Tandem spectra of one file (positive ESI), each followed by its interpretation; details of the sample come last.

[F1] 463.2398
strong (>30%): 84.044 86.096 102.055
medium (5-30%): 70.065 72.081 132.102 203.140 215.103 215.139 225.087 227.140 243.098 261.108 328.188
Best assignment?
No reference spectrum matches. Candidate ion formulas, none certain: C19H35N4O9+ (score 0.16, explains 97%). Small ions: 132.102 C6H14NO2+, 102.055 C4H8NO2+, 86.096 C5H12N+, 84.044 C4H6NO+, 72.081 C4H10N+, 70.065 C4H8N+. Observed at 143 s.

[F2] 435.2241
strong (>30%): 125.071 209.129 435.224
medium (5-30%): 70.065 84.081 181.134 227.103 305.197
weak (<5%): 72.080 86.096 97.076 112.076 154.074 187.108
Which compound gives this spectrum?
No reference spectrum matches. Candidate ion formulas, none certain: C21H31N4O6+ (score 0.27, explains 95%). Small ions: 125.071 C6H9N2O+, 84.081 C5H10N+, 70.065 C4H8N+. Observed at 150 s.

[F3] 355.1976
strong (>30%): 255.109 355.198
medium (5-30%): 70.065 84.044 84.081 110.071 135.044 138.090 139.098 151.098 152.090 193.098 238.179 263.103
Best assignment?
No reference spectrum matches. Candidate ion formulas, none certain: C16H27N4O5+ (score 0.35, explains 96%). Small ions: 151.098 C7H11N4+, 139.098 C6H11N4+, 110.071 C5H8N3+, 84.081 C5H10N+, 84.044 C4H6NO+, 70.065 C4H8N+. Observed at 134 s.

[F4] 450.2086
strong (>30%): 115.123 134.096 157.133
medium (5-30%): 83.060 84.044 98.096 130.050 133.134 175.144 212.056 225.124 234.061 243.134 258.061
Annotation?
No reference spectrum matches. Candidate ion formulas, none certain: C18H32N3O10+ (score 0.66, explains 94%). Top candidate: [M+H]+ of C18H31N3O10. Assuming C18H32N3O10+: assigned ions: 258.061 C10H12NO7+, 243.134 C11H19N2O4+, 234.061 C8H12NO7+, 225.124 C11H17N2O3+, 212.056 C9H10NO5+, 175.144 C8H19N2O2+, 157.133 C8H17N2O+, 134.096 C9H12N+, 133.134 C6H17N2O+, 130.050 C5H8NO3+, 115.123 C6H15N2+, 98.096 C6H12N+, 84.044 C4H6NO+, 83.060 C4H7N2+. Observed at 117 s.

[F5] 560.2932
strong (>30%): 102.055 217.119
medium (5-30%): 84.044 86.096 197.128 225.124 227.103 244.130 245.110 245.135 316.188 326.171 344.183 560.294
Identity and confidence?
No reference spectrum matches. No confident formula. Small ions: 102.055 C4H8NO2+, 86.096 C5H12N+, 84.044 C4H6NO+. Observed at 146 s.

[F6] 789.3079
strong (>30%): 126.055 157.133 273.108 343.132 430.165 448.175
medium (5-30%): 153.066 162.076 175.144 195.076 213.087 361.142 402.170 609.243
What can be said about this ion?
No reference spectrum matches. No confident formula. Neutral losses: C6H12O6 to 609.243. Small ions: 162.076 C6H12NO4+, 157.133 C8H17N2O+, 153.066 C7H9N2O2+, 126.055 C6H8NO2+. Observed at 123 s.

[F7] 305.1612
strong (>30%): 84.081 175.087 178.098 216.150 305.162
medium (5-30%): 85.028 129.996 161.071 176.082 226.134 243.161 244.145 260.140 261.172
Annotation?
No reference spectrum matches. Candidate ion formulas, none certain: C15H21N4O3+ (score 0.61, explains 90%). Top candidate: [M+H]+ of C15H20N4O3. Assuming C15H21N4O3+: main product ions: 261.172 C14H21N4O+, 244.145 C14H18N3O+, 243.161 C14H19N4+, 226.134 C14H16N3+, 216.150 C13H18N3+, 178.098 C9H12N3O+, 176.082 C9H10N3O+, 175.087 C10H11N2O+, 161.071 C9H9N2O+, 85.028 C4H5O2+, 84.081 C5H10N+. Neutral losses: CO2 to 261.172, CH3NO to 260.140. Observed at 133 s.

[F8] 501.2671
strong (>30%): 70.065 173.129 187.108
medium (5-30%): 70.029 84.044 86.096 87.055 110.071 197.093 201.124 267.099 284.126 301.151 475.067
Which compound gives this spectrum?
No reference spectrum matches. No confident formula. Small ions: 173.129 C8H17N2O2+, 110.071 C5H8N3+, 87.055 C3H7N2O+, 86.096 C5H12N+, 84.044 C4H6NO+, 70.065 C4H8N+, 70.029 C3H4NO+. Observed at 145 s.

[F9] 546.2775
strong (>30%): 187.108 [C8H15N2O3+]
medium (5-30%): 72.080 [C4H10N+] 84.044 [C4H6NO+] 102.055 [C4H8NO2+] 118.086 [C5H12NO2+] 215.103 [C9H15N2O4+] 225.087 [C10H13N2O4+] 243.098 [C10H15N2O5+] 261.108 [C10H17N2O6+] 286.175 [C13H24N3O4+] 314.172 342.166 [C15H24N3O6+] 360.177 [C15H26N3O7+]
weak (<5%): 201.123 [C9H17N2O3+]
What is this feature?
Likely formula C23H39N5O10 ([M+H]+, ion C23H40N5O10+). Class: Carboxylic acids and derivatives. A better scan would help confirm this. (p = 0.86). Observed at 139 s.

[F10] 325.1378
strong (>30%): 195.111 [C8H16N2NaO2+]
medium (5-30%): 70.065 [C4H8N+] 110.071 136.076 [C8H10NO+] 162.022 166.098 [C10H14O2+•] 177.100 [C8H14N2NaO+] 325.138 [C13H22N2NaO6+ (precursor)]
weak (<5%): 74.060 [C3H8NO+] 84.044 [C4H6NO+] 84.081 [C5H10N+] 86.096 150.091 [C9H12NO+] 165.055
What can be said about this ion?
Ion formula probably C13H22N2NaO6+. (p = 0.64). Observed at 148 s.

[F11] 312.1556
strong (>30%): 84.056 [C3H6N3+] 85.029 [C4H5O2+] 99.081 [C6H11O+] 214.084 [C10H14O5+•]
medium (5-30%): 70.065 [C4H8N+] 84.045 [C4H6NO+] 110.072 [C5H8N3+] 114.056 [C5H8NO2+] 130.050 [C5H8NO3+] 155.116 164.071 [C9H10NO2+] 238.145 266.105 312.158 [C14H22N3O5+ (precursor)]
What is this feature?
Ion formula probably C14H22N3O5+. (p = 0.60). Observed at 129 s.

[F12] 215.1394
strong (>30%): 70.065 [C4H8N+] 97.065 [C6H9O+]
medium (5-30%): 56.049 [C3H6N+] 58.065 [C3H8N+] 74.060 [C3H8NO+] 84.044 [C4H6NO+] 84.081 [C5H10N+] 86.096 [C5H12N+] 87.055 [C3H7N2O+] 95.085 [C7H11+] 110.096 [C7H12N+] 120.081 [C8H10N+] 123.080 [C8H11O+] 138.091 [C8H12NO+]
Annotation?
Likely formula C10H18N2O3 ([M+H]+, ion C10H19N2O3+). (p = 0.90). Observed at 128 s.
Possible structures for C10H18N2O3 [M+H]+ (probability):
  H-Pro-Val-OH, CC(C)C(NC(=O)C1CCCN1)C(=O)O, p=0.08
  Dethiobiotin, CC1NC(=O)NC1CCCCCC(=O)O, p=0.05
  none of these, p=0.87

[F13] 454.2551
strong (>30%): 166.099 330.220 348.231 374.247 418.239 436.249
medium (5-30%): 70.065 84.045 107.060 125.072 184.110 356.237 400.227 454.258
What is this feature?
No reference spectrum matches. No confident formula. Small ions: 107.060 C6H7N2+, 84.045 C4H6NO+, 70.065 C4H8N+. Observed at 138 s.

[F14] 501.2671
strong (>30%): 187.108 [C8H15N2O3+]
medium (5-30%): 70.065 [C4H8N+] 72.080 [C4H10N+] 74.060 [C3H8NO+] 186.124 [C8H16N3O2+] 197.092 [C9H13N2O3+] 214.119 [C9H16N3O3+] 256.129 [C11H18N3O4+] 288.156 315.167 [C15H25NO6+•]
weak (<5%): 169.097 171.113 [C8H15N2O2+] 199.108 [C9H15N2O3+] 298.141
What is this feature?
Ion formula probably C21H37N6O8+. (p = 0.84). Observed at 118 s.

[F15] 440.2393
strong (>30%): 166.097 [C8H12N3O+] 422.229 [C21H32N3O6+] 440.239 [C21H34N3O7+ (precursor)]
medium (5-30%): 70.065 [C4H8N+] 91.054 [C7H7+] 95.085 [C7H11+] 107.060 [C6H7N2+] 110.071 [C5H8N3+] 124.087 [C6H10N3+] 125.071 [C6H9N2O+] 146.096 [C10H12N+] 174.091 [C11H12NO+] 184.108 [C8H14N3O2+] 348.192 [C18H26N3O4+]
Which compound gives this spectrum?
Ion formula probably C21H34N3O7+. (p = 0.80). Observed at 133 s.

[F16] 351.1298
strong (>30%): 141.102 [C7H13N2O+] 193.025 [C8H5N2O4+]
medium (5-30%): 70.065 [C4H8N+] 82.065 [C5H8N+] 85.028 [C4H5O2+] 99.092 [C5H11N2+] 149.034 [C7H5N2O2+] 163.086 [C9H11N2O+] 167.082 [C8H11N2O2+] 183.041 [C7H7N2O4+] 221.092 [C11H13N2O3+] 230.092 [C12H12N3O2+] 274.083 333.118 [C15H17N4O5+]
Annotation?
Likely formula C15H18N4O6 ([M+H]+, ion C15H19N4O6+). (p = 0.72). Observed at 113 s.

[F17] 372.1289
strong (>30%): 70.065 [C4H8N+] 127.086 155.118 164.071 [C9H10NO2+] 182.081 [C9H12NO3+] 222.076 [C11H12NO4+] 224.092 [C11H14NO4+] 240.087 [C11H14NO5+] 252.087 [C12H14NO5+] 262.108 [C14H16NO4+] 294.098 [C14H16NO6+] 312.109 354.119 [C16H20NO8+] 372.131 [C16H22NO9+ (precursor)]
Annotation?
Ion formula probably C16H22NO9+. (p = 0.85). Observed at 121 s.

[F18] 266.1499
strong (>30%): 99.080 [C6H11O+] 168.077 [C7H10N3O2+]
medium (5-30%): 56.049 [C3H6N+] 70.065 [C4H8N+] 72.080 [C4H10N+] 81.069 [C6H9+] 84.044 [C4H6NO+] 86.096 [C5H12N+] 110.071 [C5H8N3+] 113.107 [C6H13N2+] 155.939 202.049 224.139 [C11H18N3O2+] 266.150 [C13H20N3O3+ (precursor)]
Identity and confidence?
Likely formula C13H19N3O3 ([M+H]+, ion C13H20N3O3+). (p = 0.71). Observed at 148 s.

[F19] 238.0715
strong (>30%): 68.049 [C4H6N+] 84.044 [C4H6NO+] 114.055 [C5H8NO2+] 142.050 [C6H8NO3+]
medium (5-30%): 81.033 [C5H5O+] 96.044 [C5H6NO+] 107.049 [C7H7O+] 164.071 [C9H10NO2+]
weak (<5%): 79.054 97.028 135.044
Which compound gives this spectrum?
[M+H]+ of C11H11NO5; best candidate, uncertain: O=C(CN1C(=O)CCC1C(=O)O)c1ccco1. Class: Carboxylic acids and derivatives. (p = 0.53). Observed at 149 s.
Possible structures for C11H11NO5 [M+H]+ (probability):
  O=C(CN1C(=O)CCC1C(=O)O)c1ccco1, p=0.53
  none of these, p=0.47

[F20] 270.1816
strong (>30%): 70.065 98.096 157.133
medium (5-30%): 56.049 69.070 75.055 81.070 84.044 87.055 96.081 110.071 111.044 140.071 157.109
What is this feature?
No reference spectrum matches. Candidate ion formulas, none certain: C13H24N3O3+ (score 0.56, explains 95%). Top candidate: [M+H]+ of C13H23N3O3. Assuming C13H24N3O3+: fragments: 157.133 C8H17N2O+, 140.071 C7H10NO2+, 111.044 C6H7O2+, 110.071 C5H8N3+, 98.096 C6H12N+, 96.081 C6H10N+, 87.055 C3H7N2O+, 84.044 C4H6NO+, 81.070 C6H9+, 75.055 C2H7N2O+, 70.065 C4H8N+, 69.070 C5H9+, 56.049 C3H6N+. Observed at 125 s.

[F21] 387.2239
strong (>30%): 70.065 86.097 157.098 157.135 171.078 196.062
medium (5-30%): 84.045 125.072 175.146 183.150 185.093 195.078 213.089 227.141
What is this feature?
Ion formula probably C17H31N4O6+. Another ion of the same compound would help confirm this. Observed at 142 s.

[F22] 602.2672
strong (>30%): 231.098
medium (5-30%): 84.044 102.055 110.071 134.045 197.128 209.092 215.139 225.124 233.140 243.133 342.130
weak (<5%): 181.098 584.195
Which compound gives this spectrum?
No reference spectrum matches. No confident formula. Small ions: 110.071 C5H8N3+, 102.055 C4H8NO2+, 84.044 C4H6NO+. Observed at 144 s.

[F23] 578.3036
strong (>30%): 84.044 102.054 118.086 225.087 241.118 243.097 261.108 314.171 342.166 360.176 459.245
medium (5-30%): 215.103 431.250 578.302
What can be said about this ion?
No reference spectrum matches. No confident formula. Small ions: 118.086 C5H12NO2+, 102.054 C4H8NO2+, 84.044 C4H6NO+. Observed at 148 s.

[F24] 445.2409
strong (>30%): 70.065 [C4H8N+] 86.096 [C5H12N+] 128.107 [C7H14NO+] 175.119 [C6H15N4O2+] 445.242 [C18H33N6O7+ (precursor)]
medium (5-30%): 72.081 [C4H10N+] 84.044 [C4H6NO+] 84.081 [C5H10N+] 115.086 [C5H11N2O+] 116.071 [C5H10NO2+] 156.102 [C8H14NO2+] 158.056 [C5H8N3O3+] 158.092 [C6H12N3O2+] 273.120 [C10H17N4O5+]
Annotation?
Likely formula C18H32N6O7 ([M+H]+, ion C18H33N6O7+). (p = 0.72). Observed at 144 s.

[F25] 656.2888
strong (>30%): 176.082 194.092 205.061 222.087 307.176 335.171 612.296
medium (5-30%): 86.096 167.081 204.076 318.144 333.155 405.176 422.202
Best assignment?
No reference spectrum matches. No confident formula. Small ions: 167.081 C8H11N2O2+, 86.096 C5H12N+. Observed at 146 s.

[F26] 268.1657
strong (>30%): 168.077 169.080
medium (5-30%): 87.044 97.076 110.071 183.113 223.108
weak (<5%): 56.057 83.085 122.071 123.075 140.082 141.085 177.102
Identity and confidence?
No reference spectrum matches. No confident formula. Small ions: 168.077 C7H10N3O2+, 110.071 C5H8N3+, 97.076 C5H9N2+, 87.044 C4H7O2+. Observed at 119 s.

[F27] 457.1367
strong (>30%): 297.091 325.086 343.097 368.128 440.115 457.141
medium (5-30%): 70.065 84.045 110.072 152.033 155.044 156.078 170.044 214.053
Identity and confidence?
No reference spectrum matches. No confident formula. Small ions: 84.045 C4H6NO+, 70.065 C4H8N+. Observed at 131 s.

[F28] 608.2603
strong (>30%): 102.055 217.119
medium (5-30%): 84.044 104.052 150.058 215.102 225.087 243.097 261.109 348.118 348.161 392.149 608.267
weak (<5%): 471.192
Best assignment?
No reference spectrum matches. No confident formula. Small ions: 102.055 C4H8NO2+, 84.044 C4H6NO+. Observed at 151 s.

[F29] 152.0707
strong (>30%): 56.049 [C3H6N+] 68.049 [C4H6N+] 70.065 [C4H8N+] 82.065 [C5H8N+] 84.044 [C4H6NO+] 126.091
medium (5-30%): 53.038 [C4H5+] 56.965 71.940 80.049 [C5H6N+] 81.033 [C5H5O+] 108.081 [C7H10N+] 109.028 [C6H5O2+] 137.023
Identity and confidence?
The ion is C8H10NO2+. (p = 0.96). Observed at 117 s.

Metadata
Sample origin: Amycolatopsis japonicum
Acquired on: Orbitrap ID-X
Preparation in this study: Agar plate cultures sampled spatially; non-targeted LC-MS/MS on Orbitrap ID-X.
Setting: agar plate
Dataset: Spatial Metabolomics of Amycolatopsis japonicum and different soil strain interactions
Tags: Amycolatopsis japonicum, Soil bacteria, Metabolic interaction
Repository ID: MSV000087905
